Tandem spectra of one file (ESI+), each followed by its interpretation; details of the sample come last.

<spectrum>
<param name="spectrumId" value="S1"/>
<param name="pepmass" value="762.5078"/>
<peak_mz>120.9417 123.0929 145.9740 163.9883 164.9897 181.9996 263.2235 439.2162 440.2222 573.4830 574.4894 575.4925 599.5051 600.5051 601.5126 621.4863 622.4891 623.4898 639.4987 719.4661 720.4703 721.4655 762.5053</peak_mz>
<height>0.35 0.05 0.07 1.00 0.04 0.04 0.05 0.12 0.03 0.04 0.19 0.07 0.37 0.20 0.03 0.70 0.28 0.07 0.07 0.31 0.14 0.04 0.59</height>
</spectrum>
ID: Peaks explained: 719.4661 C41H68O8P+, 639.4987 C41H67O5+, 599.5051 C39H67O4+, 181.9996 C7H5NO3P+. Best ion formula, uncertain: C43H73NO8P+. Eluted at 5.8 min.

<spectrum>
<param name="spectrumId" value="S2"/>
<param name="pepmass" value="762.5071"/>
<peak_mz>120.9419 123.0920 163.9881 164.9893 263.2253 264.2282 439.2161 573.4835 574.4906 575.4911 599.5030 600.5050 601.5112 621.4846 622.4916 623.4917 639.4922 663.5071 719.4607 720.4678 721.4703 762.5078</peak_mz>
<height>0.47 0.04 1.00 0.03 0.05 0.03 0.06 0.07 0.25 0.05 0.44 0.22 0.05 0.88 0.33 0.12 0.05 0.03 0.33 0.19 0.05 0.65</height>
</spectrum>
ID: Best ion formula, uncertain: C43H73NO8P+. Eluted at 5.8 min.

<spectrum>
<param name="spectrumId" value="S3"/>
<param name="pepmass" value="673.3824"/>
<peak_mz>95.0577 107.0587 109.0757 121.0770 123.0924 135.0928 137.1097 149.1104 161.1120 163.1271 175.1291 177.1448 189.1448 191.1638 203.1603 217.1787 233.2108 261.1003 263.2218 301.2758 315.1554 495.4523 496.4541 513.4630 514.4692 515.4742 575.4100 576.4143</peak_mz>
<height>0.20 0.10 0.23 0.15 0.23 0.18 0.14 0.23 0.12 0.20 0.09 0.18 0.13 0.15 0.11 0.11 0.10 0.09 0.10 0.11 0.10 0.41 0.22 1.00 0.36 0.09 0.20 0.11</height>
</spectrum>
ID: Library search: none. No confident formula. Fragments with one fitting formula: 123.0924 C7H11N2+, 109.0757 C6H9N2+. Eluted at 5.5 min.

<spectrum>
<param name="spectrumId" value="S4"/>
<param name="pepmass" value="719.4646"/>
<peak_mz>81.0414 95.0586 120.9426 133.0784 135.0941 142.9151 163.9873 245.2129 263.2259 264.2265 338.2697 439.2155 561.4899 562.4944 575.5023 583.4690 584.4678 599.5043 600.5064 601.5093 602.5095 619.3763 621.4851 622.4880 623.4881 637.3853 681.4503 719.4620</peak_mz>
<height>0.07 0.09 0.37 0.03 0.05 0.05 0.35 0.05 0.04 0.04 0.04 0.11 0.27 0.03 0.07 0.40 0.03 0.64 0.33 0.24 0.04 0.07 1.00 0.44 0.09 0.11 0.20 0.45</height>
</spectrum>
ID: Best ion formula, uncertain: C39H69NaO8P+. Estimated probability 0.51. Eluted at 6.0 min.

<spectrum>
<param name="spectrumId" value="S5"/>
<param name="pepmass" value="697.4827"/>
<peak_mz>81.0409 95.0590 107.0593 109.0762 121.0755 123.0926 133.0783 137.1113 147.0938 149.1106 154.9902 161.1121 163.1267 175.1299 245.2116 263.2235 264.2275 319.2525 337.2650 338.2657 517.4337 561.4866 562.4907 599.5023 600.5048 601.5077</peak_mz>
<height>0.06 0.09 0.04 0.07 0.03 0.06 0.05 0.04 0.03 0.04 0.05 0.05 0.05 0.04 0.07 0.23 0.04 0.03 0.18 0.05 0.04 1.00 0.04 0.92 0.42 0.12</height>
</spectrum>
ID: Ion C39H70O8P+, likely [M+H]+ of C39H69O8P; structure open. Likely class: Glycerophospholipids. Estimated probability 0.89. Eluted at 5.9 min.

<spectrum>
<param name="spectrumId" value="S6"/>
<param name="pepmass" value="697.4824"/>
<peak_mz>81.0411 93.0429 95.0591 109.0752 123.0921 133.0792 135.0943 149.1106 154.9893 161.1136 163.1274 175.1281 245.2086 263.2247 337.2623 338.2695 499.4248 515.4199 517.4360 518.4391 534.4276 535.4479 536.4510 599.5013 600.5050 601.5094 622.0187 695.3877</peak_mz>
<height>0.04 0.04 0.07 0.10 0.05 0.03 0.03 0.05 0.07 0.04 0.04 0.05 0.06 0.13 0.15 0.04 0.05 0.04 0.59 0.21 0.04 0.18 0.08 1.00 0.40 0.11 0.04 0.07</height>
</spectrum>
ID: Assigned ions: 599.5013 C39H67O4+, 535.4479 C30H64O5P+, 517.4360 C30H62O4P+, 154.9893 C6H4O3P+. Probably PA 36:4, C39H69O8P, as [M+H]+. Estimated probability 0.84. Eluted at 5.6 min.

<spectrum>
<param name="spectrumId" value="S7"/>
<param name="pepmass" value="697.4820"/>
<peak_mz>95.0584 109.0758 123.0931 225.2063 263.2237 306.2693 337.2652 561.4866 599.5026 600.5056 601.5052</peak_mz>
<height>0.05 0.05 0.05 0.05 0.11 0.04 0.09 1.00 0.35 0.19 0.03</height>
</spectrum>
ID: Probably PA 36:4, C39H69O8P, as [M+H]+. Estimated probability 0.74. Eluted at 6.0 min.

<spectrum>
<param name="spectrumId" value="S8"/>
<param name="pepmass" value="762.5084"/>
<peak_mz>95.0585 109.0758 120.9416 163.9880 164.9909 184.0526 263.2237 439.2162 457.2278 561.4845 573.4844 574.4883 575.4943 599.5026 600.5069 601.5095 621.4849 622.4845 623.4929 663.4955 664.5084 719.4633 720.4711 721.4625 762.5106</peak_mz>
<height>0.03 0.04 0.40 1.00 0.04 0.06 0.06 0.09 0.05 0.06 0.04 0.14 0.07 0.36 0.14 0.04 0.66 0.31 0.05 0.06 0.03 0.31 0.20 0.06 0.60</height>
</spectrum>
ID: Best ion formula, uncertain: C43H73NO8P+. Eluted at 6.0 min.

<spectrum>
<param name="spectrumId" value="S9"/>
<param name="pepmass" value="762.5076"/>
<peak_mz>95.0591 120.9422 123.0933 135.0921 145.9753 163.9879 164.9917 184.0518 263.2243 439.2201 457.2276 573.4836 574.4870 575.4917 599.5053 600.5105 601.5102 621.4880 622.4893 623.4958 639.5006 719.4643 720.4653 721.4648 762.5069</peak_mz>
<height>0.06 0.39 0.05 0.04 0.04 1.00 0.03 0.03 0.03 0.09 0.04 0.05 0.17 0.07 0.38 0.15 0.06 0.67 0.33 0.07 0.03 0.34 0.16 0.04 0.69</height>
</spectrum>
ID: Best ion formula, uncertain: C43H73NO8P+. Estimated probability 0.64. Eluted at 5.9 min.

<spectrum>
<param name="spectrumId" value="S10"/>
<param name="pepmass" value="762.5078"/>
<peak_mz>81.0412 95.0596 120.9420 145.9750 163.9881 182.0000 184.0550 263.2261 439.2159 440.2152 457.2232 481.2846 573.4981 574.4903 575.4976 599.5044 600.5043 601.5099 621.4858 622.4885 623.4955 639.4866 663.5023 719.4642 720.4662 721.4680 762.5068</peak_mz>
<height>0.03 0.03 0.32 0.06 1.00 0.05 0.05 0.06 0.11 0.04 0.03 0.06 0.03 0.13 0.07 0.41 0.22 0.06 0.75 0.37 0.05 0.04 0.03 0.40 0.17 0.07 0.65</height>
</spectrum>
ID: Best ion formula, uncertain: C43H73NO8P+. Eluted at 5.9 min.

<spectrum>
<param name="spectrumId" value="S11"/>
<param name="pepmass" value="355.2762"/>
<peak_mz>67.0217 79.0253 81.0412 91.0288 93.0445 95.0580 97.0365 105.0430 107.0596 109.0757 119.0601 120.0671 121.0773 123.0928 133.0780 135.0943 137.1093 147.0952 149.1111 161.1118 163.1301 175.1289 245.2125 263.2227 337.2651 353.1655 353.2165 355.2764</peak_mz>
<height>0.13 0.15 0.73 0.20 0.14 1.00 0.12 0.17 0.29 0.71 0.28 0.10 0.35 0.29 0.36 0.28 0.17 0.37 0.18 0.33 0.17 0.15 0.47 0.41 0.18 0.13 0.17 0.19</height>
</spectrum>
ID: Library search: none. No confident formula. Neutral losses: H2O to 337.2651. Fragments with one fitting formula: 119.0601 C7H7N2+, 109.0757 C6H9N2+, 107.0596 C6H7N2+. Eluted at 5.8 min.

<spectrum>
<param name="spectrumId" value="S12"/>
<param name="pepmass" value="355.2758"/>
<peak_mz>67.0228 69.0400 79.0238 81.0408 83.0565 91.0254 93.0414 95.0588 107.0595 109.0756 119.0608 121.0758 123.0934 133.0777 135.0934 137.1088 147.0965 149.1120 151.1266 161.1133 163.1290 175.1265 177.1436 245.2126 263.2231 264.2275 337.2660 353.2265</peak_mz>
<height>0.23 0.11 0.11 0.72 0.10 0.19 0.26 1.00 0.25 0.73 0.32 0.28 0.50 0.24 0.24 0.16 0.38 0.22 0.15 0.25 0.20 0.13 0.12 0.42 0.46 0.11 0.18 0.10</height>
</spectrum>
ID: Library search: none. No confident formula. Fragments with one fitting formula: 121.0758 C7H9N2+, 119.0608 C7H7N2+, 109.0756 C6H9N2+. Eluted at 5.8 min.

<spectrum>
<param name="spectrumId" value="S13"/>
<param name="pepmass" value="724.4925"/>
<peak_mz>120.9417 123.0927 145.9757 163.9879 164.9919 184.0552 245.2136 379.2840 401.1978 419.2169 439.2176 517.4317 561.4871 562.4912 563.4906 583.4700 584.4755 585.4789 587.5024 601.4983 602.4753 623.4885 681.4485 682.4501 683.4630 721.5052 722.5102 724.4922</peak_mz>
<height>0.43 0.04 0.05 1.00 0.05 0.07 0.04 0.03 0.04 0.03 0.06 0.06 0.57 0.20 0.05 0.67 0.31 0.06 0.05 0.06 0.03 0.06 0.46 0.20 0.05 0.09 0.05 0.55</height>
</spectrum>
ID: Best ion formula, uncertain: C38H72NNaO8P+. Eluted at 6.0 min.

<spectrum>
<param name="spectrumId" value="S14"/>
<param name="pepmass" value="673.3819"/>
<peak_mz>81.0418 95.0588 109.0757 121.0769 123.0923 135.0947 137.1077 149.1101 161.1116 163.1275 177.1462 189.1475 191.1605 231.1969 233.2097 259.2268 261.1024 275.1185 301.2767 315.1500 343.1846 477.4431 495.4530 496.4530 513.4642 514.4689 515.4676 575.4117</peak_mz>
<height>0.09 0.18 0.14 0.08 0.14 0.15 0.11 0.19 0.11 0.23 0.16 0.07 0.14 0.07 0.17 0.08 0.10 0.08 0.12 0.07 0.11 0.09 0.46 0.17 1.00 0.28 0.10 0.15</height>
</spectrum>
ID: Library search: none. No confident formula. Fragments with one fitting formula: 137.1077 C8H13N2+, 123.0923 C7H11N2+, 109.0757 C6H9N2+. Eluted at 5.5 min.

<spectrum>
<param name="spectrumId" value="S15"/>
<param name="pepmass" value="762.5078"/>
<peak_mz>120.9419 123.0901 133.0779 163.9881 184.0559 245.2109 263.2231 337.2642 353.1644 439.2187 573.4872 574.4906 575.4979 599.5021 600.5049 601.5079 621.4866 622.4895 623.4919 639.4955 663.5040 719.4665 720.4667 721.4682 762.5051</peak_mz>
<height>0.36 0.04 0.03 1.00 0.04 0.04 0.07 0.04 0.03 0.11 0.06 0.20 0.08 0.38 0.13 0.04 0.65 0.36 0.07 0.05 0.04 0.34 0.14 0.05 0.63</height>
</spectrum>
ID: Fragments: 719.4665 C41H68O8P+, 599.5021 C39H67O4+. Best ion formula, uncertain: C43H73NO8P+. Estimated probability 0.64. Eluted at 5.8 min.

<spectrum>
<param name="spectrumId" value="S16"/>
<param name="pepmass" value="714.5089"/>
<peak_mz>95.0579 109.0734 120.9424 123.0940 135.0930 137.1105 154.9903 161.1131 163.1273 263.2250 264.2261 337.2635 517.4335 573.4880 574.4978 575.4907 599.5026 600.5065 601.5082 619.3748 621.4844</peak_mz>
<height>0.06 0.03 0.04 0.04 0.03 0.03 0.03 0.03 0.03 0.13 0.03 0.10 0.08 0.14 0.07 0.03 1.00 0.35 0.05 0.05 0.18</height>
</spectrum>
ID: Ion C39H73NO8P+, likely [M+H]+ of C39H72NO8P; structure open. Estimated probability 0.76. Eluted at 5.9 min.

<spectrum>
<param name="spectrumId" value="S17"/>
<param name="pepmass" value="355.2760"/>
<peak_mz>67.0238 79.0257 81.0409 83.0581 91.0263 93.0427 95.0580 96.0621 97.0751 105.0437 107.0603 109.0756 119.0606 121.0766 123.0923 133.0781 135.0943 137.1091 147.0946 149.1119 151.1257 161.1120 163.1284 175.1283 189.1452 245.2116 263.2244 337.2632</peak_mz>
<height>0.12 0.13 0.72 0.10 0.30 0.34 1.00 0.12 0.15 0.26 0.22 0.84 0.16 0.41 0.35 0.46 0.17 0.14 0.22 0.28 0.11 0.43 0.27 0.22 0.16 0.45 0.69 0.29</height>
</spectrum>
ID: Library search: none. No confident formula. Fragments with one fitting formula: 123.0923 C7H11N2+, 109.0756 C6H9N2+, 107.0603 C6H7N2+. Eluted at 5.7 min.

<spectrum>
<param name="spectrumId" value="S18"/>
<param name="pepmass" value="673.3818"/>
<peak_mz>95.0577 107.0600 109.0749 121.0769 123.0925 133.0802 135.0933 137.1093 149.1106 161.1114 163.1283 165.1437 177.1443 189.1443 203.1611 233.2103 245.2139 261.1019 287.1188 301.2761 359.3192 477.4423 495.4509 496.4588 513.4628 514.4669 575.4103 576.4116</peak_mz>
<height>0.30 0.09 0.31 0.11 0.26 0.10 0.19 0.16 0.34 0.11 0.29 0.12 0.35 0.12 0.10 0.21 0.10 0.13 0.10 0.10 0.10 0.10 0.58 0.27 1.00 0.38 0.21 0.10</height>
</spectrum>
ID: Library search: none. No confident formula. Fragments with one fitting formula: 123.0925 C7H11N2+, 107.0600 C6H7N2+. Eluted at 5.5 min.

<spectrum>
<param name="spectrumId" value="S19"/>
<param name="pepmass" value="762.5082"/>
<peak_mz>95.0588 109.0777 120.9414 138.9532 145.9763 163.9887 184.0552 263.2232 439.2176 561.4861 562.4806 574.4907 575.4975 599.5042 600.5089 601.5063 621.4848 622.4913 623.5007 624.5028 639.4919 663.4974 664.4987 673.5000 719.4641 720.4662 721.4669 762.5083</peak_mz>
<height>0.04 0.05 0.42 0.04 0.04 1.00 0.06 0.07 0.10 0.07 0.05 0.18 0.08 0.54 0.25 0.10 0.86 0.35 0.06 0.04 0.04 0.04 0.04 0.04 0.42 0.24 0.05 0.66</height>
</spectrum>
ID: Probably PE 36:4, C41H74NO8P, as [M+Na]+. This ion alone may not settle the call. Estimated probability 0.80. Eluted at 6.0 min.

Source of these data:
Source: Fistulina hepatica
Mass spectrometer: impact HD
Sample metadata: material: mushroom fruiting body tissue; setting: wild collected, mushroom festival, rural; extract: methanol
Title: Mount Pisgah Mushrooms 2019 Samples
